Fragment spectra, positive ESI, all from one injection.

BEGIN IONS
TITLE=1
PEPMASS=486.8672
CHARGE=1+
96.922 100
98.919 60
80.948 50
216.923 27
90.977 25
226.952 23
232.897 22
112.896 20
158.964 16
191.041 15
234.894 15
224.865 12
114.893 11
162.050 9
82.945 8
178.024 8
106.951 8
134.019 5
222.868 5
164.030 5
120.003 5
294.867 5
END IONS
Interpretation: Likely inorganic or metal-containing ion. (p = 0.80). Elutes at 15 s.

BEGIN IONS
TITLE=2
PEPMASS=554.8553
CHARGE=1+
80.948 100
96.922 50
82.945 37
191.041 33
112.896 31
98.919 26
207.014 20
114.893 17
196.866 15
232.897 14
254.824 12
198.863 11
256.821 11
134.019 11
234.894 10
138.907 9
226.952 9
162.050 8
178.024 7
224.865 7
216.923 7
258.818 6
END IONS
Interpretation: Likely inorganic or metal-containing ion. (p = 0.65). Elutes at 15 s.

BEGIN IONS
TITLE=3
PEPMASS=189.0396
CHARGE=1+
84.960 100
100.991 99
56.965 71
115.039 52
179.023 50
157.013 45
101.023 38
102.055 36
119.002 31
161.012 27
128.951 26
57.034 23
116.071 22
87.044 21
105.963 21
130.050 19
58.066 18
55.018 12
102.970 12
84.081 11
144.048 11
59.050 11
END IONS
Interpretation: Mass differences fit CH4O to 157.013, C2H2O3 to 115.039. Small ions: 157.013 C6H5O5+, 115.039 C5H7O3+, 101.023 C4H5O3+, 87.044 C4H7O2+, 59.050 C3H7O+, 57.034 C3H5O+, 55.018 C3H3O+. No formula scored well. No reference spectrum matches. Elutes at 22 s.

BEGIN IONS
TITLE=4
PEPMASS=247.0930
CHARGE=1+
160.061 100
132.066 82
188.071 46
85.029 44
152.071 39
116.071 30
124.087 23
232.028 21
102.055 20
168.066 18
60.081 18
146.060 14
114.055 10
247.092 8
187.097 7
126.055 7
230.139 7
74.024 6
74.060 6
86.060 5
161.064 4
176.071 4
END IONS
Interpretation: Tentative composition C9H15N2O6+. A better scan would help confirm this. (p = 0.78). Elutes at 99 s.
Candidates, with the chance of each: 0.12 O=C(O)CN(CO)CCN(CC(=O)O)CC(=O)O as [M+H-H2O]+; 0.05 C=[N+](CCN(CC(=O)O)CC(=O)O)CC(=O)O as [M]+; 0.83 none of these
Annotated peaks: m/z 60.081 C3H10N+ (loss of C6H5NO6); m/z 74.024 C2H4NO2+ (loss of C7H11NO4); m/z 74.060 C3H8NO+ (loss of C6H7NO5); m/z 85.029 C4H5O2+ (loss of C5H10N2O4); m/z 86.060 C4H8NO+ (loss of C5H7NO5); m/z 102.055 C4H8NO2+ (loss of C5H7NO4); m/z 114.055 C5H8NO2+ (loss of C4H7NO4); m/z 116.071 C5H10NO2+ (loss of C4H5NO4); m/z 126.055 C6H8NO2+ (loss of C3H7NO4); m/z 132.066 C5H10NO3+ (loss of C4H5NO3); m/z 152.071 C8H10NO2+ (loss of CH5NO4); m/z 160.061 C6H10NO4+ (loss of C3H5NO2); m/z 168.066 C8H10NO3+ (loss of CH5NO3); m/z 247.092 precursor

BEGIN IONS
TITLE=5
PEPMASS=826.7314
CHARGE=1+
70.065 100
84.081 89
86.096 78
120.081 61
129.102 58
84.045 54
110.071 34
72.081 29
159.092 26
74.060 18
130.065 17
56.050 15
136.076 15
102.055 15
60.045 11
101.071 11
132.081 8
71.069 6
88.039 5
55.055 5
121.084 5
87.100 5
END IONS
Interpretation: Small ions: 159.092 C10H11N2+, 136.076 C8H10NO+, 132.081 C9H10N+, 130.065 C9H8N+, 129.102 C6H13N2O+, 120.081 C8H10N+, 110.071 C5H8N3+, 102.055 C4H8NO2+, 101.071 C4H9N2O+, 88.039 C3H6NO2+, 86.096 C5H12N+, 84.081 C5H10N+, 84.045 C4H6NO+, 74.060 C3H8NO+, 72.081 C4H10N+, 70.065 C4H8N+, 60.045 C2H6NO+, 56.050 C3H6N+, 55.055 C4H7+. No formula scored well. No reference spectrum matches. Elutes at 258 s.

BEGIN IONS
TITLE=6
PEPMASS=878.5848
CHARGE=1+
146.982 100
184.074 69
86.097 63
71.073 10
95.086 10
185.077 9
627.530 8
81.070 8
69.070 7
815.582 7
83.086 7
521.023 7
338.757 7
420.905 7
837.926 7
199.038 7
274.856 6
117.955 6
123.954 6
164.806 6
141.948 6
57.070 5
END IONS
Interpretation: Tentative composition C47H86NNaO10P+. Another ion of the same compound would help confirm this. (p = 0.81). Elutes at 411 s.
Annotated peaks: m/z 57.070 C4H9+; m/z 69.070 C5H9+; m/z 81.070 C6H9+; m/z 83.086 C6H11+; m/z 86.097 C5H12N+; m/z 95.086 C7H11+; m/z 146.982 C2H5NaO4P+; m/z 815.582 C45H84O10P+ (loss of C2H2NNa)

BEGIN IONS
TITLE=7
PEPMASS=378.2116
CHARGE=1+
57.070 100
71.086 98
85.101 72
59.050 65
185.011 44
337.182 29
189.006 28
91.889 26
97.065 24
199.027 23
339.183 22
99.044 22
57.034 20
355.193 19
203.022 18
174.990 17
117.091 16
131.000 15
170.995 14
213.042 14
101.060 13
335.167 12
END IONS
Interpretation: Small ions: 117.091 C6H13O2+, 101.060 C5H9O2+, 99.044 C5H7O2+, 97.065 C6H9O+, 85.101 C6H13+, 71.086 C5H11+, 59.050 C3H7O+, 57.070 C4H9+, 57.034 C3H5O+. Formula candidates: C17H32NO8+, score 0.14. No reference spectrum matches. Elutes at 416 s.

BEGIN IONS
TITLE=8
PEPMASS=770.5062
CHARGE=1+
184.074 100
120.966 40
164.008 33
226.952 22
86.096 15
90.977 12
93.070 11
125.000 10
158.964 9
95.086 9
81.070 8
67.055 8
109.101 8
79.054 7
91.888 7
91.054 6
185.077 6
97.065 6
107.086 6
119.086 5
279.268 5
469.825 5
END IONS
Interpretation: Small ions: 119.086 C9H11+, 109.101 C8H13+, 107.086 C8H11+, 97.065 C6H9O+, 95.086 C7H11+, 93.070 C7H9+, 91.054 C7H7+, 86.096 C5H12N+, 81.070 C6H9+, 79.054 C6H7+, 67.055 C5H7+. No formula scored well. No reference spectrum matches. Elutes at 427 s.

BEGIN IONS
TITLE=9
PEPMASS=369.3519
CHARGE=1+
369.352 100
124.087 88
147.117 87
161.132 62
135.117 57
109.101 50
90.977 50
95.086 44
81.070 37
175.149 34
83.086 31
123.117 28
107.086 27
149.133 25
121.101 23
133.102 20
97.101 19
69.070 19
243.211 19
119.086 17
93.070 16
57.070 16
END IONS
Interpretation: Ion formula C27H45+; adduct and structure open. Likely class: Steroids and steroid derivatives. (p = 1.00). Elutes at 501 s.
Candidates, with the chance of each: 0.18 Cholestan-3-One, CC(C)CCCC(C)C1CCC2C3CCC4CC(=O)CCC4(C)C3CCC12C as [M+H-H2O]+; 0.07 5-beta-cholestan-3-beta,6-beta-diol, CC(C)CCCC(C)C1CCC2C3CC(O)C4CC(O)CCC4(C)C3CCC12C as [M+H-2H2O]+; 0.06 5beta-cholestane-3alpha,7alpha-diol, CC(C)CCCC(C)C1CCC2C3C(O)CC4CC(O)CCC4(C)C3CCC12C as [M+H-2H2O]+; 0.06 5alpha-Hydroxycholesterol, CC(C)CCCC(C)C1CCC2C3CCC4(O)CC(O)CCC4(C)C3CCC12C as [M+H-2H2O]+; 0.05 CC(C)CCCC(C)C1CCC2C3CCC4CC(O)CC(O)C4(C)C3CCC12C as [M+H-2H2O]+; 0.58 none of these
Annotated peaks: m/z 57.070 C4H9+; m/z 69.070 C5H9+; m/z 81.070 C6H9+; m/z 83.086 C6H11+; m/z 93.070 C7H9+; m/z 95.086 C7H11+; m/z 97.101 C7H13+; m/z 107.086 C8H11+; m/z 109.101 C8H13+; m/z 119.086 C9H11+; m/z 121.101 C9H13+; m/z 123.117 C9H15+; m/z 133.102 C10H13+; m/z 135.117 C10H15+; m/z 147.117 C11H15+; m/z 149.133 C11H17+; m/z 161.132 C12H17+; m/z 175.149 C13H19+ (loss of C14H26); m/z 243.211 C18H27+ (loss of C9H18); m/z 369.352 precursor

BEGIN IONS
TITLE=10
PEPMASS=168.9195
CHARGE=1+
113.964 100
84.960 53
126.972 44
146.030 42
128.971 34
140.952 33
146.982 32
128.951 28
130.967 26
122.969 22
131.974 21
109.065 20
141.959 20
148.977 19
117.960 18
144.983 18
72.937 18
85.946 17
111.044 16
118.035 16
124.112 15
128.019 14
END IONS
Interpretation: Likely inorganic or metal-containing ion. (p = 0.65). Elutes at 504 s.

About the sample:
Species: Homo sapiens
Instrument: Q Exactive
Study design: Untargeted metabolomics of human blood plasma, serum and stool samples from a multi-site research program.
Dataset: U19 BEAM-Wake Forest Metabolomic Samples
Tags: Serum, Plasma, Fecal
